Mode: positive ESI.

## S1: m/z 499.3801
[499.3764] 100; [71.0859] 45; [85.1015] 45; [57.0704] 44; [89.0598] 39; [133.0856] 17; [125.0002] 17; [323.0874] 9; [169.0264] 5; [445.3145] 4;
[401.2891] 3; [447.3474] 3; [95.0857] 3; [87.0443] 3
Small ions: 95.0857 C7H11+, 89.0598 C4H9O2+, 87.0443 C4H7O2+, 85.1015 C6H13+, 71.0859 C5H11+, 57.0704 C4H9+. Commonly read as 89.0598 (polyethylene glycol unit), though other structures fit. Observed at 8.3 min.

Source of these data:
Sample origin: Homo sapiens
MS platform: Q Exactive
Extract: 90% ethanol
Swab type: S2
Method: C18 RP-UHPLC Q Exactive positive
Material: feces
Project: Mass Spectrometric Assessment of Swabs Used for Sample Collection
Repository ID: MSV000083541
